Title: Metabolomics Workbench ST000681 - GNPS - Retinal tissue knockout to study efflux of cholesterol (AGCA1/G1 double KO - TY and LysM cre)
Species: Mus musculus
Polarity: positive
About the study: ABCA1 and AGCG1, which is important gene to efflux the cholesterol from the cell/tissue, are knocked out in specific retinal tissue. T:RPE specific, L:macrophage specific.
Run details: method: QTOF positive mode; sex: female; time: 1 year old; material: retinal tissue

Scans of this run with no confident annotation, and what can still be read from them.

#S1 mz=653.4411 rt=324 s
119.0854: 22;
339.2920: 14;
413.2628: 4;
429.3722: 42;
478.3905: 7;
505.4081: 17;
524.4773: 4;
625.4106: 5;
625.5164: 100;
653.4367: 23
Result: Tentative composition C40H61O7+. Another ion of the same compound would help confirm this.

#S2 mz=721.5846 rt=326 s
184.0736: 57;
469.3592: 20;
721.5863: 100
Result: C39H82N2O7P+; most likely C39H81N2O7P as [M+H]+. No structure assigned.
Annotated peaks: 721.5863 precursor; 184.0736 C5H15NO4P+

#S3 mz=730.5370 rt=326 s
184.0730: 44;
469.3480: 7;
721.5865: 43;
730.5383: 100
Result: C40H77NO8P+; most likely C40H76NO8P as [M+H]+. No structure assigned.

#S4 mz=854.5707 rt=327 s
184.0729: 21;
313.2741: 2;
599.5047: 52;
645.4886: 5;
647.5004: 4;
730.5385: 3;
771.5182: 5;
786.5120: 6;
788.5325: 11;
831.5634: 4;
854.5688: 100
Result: A weak lead: PC 42:10, C50H80NO8P, [M+H]+.
Annotated peaks: 854.5688 precursor; 645.4886 C43H65O4+; 313.2741 C19H37O3+; 184.0729 C5H15NO4P+

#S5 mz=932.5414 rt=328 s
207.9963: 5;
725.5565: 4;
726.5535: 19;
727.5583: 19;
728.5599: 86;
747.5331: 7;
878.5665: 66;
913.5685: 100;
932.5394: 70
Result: Ion formula C52H80NNaO10P+; adduct and structure open. Another ion of the same compound would help confirm this.

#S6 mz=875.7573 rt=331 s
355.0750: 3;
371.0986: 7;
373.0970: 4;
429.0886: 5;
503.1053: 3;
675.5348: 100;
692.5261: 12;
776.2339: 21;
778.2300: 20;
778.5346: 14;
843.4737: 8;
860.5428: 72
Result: A weak lead: PC O-42:1, C50H100NO7P, [M+NH4]+. Much of the strong signal is not assigned to this ion.

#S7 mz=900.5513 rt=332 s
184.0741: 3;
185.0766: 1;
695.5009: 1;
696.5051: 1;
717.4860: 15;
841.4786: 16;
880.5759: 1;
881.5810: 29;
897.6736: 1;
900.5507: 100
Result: Tentative composition C52H80NNaO8P+. This scan alone may not settle the call.
Annotated peaks: 900.5507 precursor; 841.4786 C49H71NaO8P+ loss of C3H9N; 184.0741 C5H15NO4P+

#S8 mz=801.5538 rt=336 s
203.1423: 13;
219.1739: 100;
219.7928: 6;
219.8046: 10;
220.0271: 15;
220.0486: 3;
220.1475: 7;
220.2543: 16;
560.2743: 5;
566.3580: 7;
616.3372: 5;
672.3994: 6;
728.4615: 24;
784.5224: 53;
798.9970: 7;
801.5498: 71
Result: [M+NH4]+ of C48H69N3O6; best candidate, uncertain: Irganox 3114, CC(C)(C)c1cc(Cn2c(=O)n(Cc3cc(C(C)(C)C)c(O)c(C(C)(C)C)c3)c(=O)n(Cc3cc(C(C)(C)C)c(O)c(C(C)(C)C)c3)c2=O)cc(C(C)(C)C)c1O. Class: Benzene and substituted derivatives.
Annotated peaks: 801.5498 precursor; 784.5224 C48H70N3O6+ loss of NH3; 728.4615 C44H62N3O6+ loss of C4H11N; 672.3994 C40H54N3O6+; 616.3372 C36H46N3O6+; 566.3580 C33H48N3O5+; 560.2743 C32H38N3O6+; 219.1739 C15H23O+; 203.1423 C14H19O+
Candidates for C48H69N3O6 [M+NH4]+, with the chance of each: Irganox 3114, CC(C)(C)c1cc(Cn2c(=O)n(Cc3cc(C(C)(C)C)c(O)c(C(C)(C)C)c3)c(=O)n(Cc3cc(C(C)(C)C)c(O)c(C(C)(C)C)c3)c2=O)cc(C(C)(C)C)c1O (0.65); none of these (0.35)

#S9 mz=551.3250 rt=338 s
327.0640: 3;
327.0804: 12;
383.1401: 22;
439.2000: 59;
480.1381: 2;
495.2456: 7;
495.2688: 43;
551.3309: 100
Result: Tentative composition C34H48O4P+. This scan alone may not settle the call.

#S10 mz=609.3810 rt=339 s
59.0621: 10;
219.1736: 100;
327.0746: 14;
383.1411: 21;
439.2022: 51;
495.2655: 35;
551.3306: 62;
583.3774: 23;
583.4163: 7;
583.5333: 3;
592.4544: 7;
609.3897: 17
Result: Tentative composition C36H54N2O4P+. Another ion of the same compound would help confirm this.
Annotated peaks: 583.3774 C35H54NO4P+•; 551.3306 C34H48O4P+ loss of C2H6N2; 495.2655 C30H40O4P+; 439.2022 C26H32O4P+; 383.1411 C22H24O4P+; 219.1736 C15H23O+

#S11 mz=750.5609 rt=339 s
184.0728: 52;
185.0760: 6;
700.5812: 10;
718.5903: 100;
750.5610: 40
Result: Tentative composition C40H81NO9P+. This scan alone may not settle the call. Much of the strong signal is not assigned to this ion.

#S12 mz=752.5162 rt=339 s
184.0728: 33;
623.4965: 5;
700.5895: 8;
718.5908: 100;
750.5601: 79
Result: Tentative composition C40H76NNaO8P+. Another ion of the same compound would help confirm this. Much of the strong signal is not assigned to this ion.

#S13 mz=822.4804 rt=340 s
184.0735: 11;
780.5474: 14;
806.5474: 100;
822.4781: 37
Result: Tentative composition C48H69KN3O6+. Another ion of the same compound would help confirm this. Much of the strong signal is not assigned to this ion.

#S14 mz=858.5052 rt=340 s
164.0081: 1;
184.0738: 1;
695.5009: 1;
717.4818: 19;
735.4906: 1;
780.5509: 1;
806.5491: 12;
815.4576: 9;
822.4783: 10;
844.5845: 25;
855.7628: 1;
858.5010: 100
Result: Tentative composition C49H74NNaO8P+.

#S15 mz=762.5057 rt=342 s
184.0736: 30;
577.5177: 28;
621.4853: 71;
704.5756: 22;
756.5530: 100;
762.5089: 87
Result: Tentative composition C43H73NO8P+.

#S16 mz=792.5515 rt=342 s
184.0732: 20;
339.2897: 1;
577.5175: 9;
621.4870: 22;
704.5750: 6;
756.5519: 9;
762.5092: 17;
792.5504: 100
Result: Tentative composition C45H79NO8P+. Class: Glycerophospholipids. This scan alone may not settle the call.
Annotated peaks: 792.5504 precursor; 762.5092 C43H73NO8P+ loss of C2H6; 704.5750 C43H79NO4P+ loss of C2O4; 577.5175 C37H69O4+; 184.0732 C5H15NO4P+
